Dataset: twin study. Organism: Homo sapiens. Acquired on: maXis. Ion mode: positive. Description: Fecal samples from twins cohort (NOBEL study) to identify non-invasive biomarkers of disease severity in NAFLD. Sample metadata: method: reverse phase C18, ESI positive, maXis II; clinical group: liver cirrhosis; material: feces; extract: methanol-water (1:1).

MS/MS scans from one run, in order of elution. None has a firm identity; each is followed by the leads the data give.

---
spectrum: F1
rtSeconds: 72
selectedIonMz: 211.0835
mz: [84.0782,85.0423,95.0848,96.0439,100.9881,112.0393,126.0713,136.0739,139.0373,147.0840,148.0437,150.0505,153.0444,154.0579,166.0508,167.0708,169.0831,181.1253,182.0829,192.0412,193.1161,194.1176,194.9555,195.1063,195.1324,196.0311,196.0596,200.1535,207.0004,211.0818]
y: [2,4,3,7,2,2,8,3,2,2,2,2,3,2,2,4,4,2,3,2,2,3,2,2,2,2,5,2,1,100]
Ion formula C8H11N4O3+; adduct and structure open. This scan alone may not settle the call.

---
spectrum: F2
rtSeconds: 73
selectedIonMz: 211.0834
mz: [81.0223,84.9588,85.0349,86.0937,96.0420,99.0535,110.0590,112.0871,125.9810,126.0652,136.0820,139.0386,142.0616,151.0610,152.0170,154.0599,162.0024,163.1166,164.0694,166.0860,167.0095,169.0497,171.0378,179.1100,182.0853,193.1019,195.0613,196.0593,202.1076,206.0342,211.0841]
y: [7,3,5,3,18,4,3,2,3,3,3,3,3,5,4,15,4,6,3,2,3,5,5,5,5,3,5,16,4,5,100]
Ion formula C8H11N4O3+; adduct and structure open. This scan alone may not settle the call.

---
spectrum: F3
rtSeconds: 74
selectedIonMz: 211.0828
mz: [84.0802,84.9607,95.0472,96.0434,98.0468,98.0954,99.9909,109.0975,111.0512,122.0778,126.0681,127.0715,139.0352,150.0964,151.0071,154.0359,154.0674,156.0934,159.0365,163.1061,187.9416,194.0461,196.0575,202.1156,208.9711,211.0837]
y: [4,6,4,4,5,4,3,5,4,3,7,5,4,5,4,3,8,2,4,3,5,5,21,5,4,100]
Tentative composition C8H11N4O3+.

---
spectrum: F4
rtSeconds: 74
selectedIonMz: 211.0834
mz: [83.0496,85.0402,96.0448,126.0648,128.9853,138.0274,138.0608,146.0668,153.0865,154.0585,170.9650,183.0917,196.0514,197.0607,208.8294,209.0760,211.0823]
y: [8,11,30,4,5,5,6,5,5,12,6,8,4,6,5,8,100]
Ion formula C8H11N4O3+; adduct and structure open. This scan alone may not settle the call.

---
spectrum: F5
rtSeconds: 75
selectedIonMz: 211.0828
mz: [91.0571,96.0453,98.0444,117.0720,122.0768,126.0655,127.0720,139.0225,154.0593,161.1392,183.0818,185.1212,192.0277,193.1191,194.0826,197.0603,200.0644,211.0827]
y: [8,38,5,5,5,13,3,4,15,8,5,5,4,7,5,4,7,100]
Tentatively 1,3,7-trimethyluric acid, Cn1c(=O)c2c(nc(O)n2C)n(C)c1=O or a related isomer (C8H10N4O3, [M+H]+).

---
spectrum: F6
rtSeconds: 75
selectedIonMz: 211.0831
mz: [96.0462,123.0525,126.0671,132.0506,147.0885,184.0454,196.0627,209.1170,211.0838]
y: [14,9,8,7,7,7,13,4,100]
Ion formula C8H11N4O3+; adduct and structure open. This scan alone may not settle the call.

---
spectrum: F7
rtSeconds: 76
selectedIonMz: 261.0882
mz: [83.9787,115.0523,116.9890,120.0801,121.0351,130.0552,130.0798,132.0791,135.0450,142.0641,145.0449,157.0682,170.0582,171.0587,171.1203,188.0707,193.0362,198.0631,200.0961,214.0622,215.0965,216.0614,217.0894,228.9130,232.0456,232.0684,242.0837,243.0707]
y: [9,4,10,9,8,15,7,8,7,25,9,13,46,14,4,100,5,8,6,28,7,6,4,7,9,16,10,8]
Tentative composition C13H13N2O4+. This scan alone may not settle the call.
Assigned peaks: 120.0801: C8H10N+ | 135.0450: C8H7O2+ | 170.0582: C8H10O4+• | 188.0707: C11H10NO2+
Candidates for C13H12N2O4 [M+H]+, with the chance of each: O=C(O)C1Cc2c([nH]c3ccccc23)C(C(=O)O)N1, p=35% | not listed, p=65%

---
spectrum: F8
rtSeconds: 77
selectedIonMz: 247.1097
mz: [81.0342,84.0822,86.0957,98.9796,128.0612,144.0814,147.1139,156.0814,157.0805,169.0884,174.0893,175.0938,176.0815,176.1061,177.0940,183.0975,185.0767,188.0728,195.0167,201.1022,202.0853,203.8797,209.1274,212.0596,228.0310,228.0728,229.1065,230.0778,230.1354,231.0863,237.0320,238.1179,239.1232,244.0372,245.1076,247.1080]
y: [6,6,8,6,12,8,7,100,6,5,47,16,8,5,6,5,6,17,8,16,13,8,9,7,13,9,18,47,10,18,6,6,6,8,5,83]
Small ions: 156.0814 C11H10N+, 144.0814 C10H10N+, 81.0342 C5H5O+.

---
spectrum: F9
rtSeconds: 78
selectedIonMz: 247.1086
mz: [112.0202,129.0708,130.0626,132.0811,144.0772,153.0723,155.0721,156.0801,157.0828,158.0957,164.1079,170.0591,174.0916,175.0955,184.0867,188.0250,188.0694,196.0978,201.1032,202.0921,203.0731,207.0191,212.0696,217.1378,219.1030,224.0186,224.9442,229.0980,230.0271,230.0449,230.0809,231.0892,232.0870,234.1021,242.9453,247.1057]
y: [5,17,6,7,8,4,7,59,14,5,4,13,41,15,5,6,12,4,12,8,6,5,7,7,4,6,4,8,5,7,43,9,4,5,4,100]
Precursor loses H2O to 229.0980, CH2O2 to 201.1032. Tentative formulas, best first: C13H15N2O3+ (score 0.94, explains 48%). The first would be C13H14N2O3 as [M+H]+. If C13H15N2O3+: assigned ions: 230.0809 C13H12NO3+, 229.0980 C13H13N2O2+, 201.1032 C12H13N2O+, 174.0916 C11H12NO+, 164.1079 C10H14NO+, 158.0957 C11H12N+, 156.0801 C11H10N+, 132.0811 C9H10N+, 129.0708 C10H9+.

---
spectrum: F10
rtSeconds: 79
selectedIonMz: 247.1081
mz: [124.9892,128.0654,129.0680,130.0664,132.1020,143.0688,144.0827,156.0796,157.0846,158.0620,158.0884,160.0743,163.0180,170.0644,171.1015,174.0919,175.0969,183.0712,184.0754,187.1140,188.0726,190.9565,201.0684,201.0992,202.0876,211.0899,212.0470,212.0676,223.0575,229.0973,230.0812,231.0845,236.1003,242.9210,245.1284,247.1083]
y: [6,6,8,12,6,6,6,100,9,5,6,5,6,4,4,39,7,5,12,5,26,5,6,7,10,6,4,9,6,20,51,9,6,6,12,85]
Ion formula C13H15N2O3+; adduct and structure open. This scan alone may not settle the call.

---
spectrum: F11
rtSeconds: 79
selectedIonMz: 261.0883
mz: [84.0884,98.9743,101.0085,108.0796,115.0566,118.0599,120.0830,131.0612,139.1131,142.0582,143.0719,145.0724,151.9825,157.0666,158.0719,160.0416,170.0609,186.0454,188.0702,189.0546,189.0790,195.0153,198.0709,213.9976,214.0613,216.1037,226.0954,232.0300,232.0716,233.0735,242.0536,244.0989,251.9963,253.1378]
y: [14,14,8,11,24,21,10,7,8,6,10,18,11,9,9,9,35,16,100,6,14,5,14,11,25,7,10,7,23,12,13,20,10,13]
Tentative composition C13H13N2O4+. This scan alone may not settle the call.

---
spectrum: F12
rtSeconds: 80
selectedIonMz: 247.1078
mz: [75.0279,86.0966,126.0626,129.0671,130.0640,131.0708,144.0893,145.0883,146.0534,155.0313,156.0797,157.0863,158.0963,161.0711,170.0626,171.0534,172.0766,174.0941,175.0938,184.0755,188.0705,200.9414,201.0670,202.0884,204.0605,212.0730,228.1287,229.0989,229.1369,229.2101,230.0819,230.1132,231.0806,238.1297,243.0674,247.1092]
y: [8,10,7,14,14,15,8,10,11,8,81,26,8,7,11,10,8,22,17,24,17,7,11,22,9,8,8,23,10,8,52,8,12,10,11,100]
Ion formula C13H15N2O3+; adduct and structure open.

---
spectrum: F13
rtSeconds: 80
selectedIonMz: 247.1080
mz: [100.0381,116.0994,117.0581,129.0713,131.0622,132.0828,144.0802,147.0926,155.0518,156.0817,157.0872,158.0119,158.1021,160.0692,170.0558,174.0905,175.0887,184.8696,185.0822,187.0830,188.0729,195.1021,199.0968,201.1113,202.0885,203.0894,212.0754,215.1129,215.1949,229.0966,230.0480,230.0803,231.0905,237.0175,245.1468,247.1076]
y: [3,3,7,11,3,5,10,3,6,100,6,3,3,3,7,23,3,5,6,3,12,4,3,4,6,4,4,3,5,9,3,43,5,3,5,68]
Ion formula C13H15N2O3+; adduct and structure open. This scan alone may not settle the call.
Assigned peaks: 144.0802: C10H10N+ | 156.0817: C11H10N+ | 174.0905: C11H12NO+ | 229.0966: C13H13N2O2+ | 230.0803: C13H12NO3+ | 247.1076: C13H15N2O3+ precursor

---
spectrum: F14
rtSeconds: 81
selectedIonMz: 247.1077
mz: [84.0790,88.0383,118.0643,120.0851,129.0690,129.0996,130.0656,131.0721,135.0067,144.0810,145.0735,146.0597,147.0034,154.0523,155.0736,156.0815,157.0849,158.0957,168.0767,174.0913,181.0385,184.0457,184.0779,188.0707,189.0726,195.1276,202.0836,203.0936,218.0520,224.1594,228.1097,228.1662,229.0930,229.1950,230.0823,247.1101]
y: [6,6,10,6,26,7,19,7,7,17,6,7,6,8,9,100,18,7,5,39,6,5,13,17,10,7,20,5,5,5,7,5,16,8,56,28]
C13H15N2O3+; most likely C13H14N2O3 as [M+H]+. No structure assigned.
Assigned peaks: 118.0643: C8H8N+ | 129.0690: C10H9+ | 130.0656: C9H8N+ | 144.0810: C10H10N+ | 146.0597: C9H8NO+ | 156.0815: C11H10N+ | 158.0957: C11H12N+ | 174.0913: C11H12NO+ | 188.0707: C11H10NO2+ | 230.0823: C13H12NO3+ | 247.1101: C13H15N2O3+ precursor
Candidates for C13H14N2O3 [M+H]+, with the chance of each: O=C(O)C1Cc2c([nH]c3ccccc23)C(CO)N1, p=43% | 2-amino-5-(1H-indol-3-yl)-4-oxopentanoic acid, NC(CC(=O)Cc1c[nH]c2ccccc12)C(=O)O, p=4% | not listed, p=53%

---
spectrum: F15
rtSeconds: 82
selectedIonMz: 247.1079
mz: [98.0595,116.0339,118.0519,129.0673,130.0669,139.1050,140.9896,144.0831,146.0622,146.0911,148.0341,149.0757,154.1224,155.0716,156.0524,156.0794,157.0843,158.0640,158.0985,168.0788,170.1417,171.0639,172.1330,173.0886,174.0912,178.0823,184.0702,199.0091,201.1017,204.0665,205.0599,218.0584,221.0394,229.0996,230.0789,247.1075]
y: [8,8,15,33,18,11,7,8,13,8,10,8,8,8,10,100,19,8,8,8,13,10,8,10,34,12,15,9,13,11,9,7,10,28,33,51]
Ion formula C13H15N2O3+; adduct and structure open.

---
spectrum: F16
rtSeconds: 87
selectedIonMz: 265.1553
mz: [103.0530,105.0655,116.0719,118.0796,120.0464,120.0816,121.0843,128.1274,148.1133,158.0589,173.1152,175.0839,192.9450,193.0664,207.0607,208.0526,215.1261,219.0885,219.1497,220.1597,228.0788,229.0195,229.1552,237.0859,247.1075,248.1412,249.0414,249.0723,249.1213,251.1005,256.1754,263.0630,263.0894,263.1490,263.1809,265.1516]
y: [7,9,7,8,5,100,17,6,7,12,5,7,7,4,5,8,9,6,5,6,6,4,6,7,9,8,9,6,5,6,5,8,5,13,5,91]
Small ions: 120.0816 C8H10N+, 105.0655 C3H9N2O2+. Often a marker: 120.0816 (phenylalanine immonium); isomers are possible. Tentative formulas, best first: C14H21N2O3+ (score 0.13, explains 24%).
